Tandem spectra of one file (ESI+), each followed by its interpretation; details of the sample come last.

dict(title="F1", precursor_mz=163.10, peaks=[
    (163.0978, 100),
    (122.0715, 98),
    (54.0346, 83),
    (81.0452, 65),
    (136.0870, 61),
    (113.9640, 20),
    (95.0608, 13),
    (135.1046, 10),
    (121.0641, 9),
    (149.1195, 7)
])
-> Small ions: 122.0715 C6H8N3+, 95.0608 C5H7N2+, 81.0452 C4H5N2+. No formula scored well. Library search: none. Retention 10.7 min.

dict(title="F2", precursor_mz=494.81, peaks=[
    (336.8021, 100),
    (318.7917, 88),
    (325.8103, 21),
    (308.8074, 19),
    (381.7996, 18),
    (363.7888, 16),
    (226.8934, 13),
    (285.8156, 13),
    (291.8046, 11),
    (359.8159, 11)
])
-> Reads as inorganic or metal-containing ion. Retention 10.7 min.

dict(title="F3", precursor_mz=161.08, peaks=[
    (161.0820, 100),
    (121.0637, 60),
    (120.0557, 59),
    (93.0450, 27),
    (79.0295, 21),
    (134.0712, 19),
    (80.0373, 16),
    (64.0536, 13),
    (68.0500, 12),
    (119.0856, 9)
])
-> Small ions: 93.0450 C5H5N2+, 79.0295 C4H3N2+, 68.0500 C4H6N+. No formula scored well. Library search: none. Retention 10.7 min.

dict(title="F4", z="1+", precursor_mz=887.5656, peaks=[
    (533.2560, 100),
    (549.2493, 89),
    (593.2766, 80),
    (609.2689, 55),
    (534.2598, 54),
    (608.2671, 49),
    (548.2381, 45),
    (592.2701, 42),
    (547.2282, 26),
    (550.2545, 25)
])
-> No formula scored well. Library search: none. Retention 10.7 min.

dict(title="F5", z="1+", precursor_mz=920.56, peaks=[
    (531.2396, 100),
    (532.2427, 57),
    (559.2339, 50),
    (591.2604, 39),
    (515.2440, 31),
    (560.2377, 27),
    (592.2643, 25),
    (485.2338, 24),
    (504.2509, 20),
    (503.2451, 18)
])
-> C55H75N4O8+; most likely C55H74N4O8 as [M+H]+. No structure assigned. The selected precursor is its M+1 isotope peak. Retention 10.7 min.

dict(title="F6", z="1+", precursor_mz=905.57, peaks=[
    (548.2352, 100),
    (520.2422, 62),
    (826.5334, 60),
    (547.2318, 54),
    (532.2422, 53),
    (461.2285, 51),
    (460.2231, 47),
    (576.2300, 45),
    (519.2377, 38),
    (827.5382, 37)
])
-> Ion formula probably C55H75N4O7+. The selected precursor is its M+2 isotope peak. Retention 10.7 min.

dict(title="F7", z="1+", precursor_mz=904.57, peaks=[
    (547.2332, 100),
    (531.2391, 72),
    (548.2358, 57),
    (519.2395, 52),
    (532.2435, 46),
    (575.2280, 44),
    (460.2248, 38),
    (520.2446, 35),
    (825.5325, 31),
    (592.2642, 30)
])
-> C55H75N4O7+; most likely C55H74N4O7 as [M+H]+. No structure assigned. Likely class: Tetrapyrroles and derivatives. The selected precursor is its M+1 isotope peak. Retention 10.7 min.

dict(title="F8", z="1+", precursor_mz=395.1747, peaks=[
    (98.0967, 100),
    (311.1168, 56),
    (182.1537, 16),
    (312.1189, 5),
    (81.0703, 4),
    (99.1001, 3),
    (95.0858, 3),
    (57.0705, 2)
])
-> Small ions: 98.0967 C6H12N+. No formula scored well. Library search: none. Retention 10.7 min.

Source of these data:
Species: Euphorbiaceae
Instrument: Q-Exactive Plus
Preparation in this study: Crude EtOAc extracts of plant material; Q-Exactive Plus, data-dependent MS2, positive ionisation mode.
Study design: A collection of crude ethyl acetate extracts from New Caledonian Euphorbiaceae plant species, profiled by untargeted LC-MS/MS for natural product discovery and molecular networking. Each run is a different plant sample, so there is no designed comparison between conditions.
Method: Q-Exactive Plus, ddMS2, positive mode
Setting: New Caledonia
Extract: ethyl acetate
Material: plant crude extract
Study: New Caledonian Euphorbiaceae part1
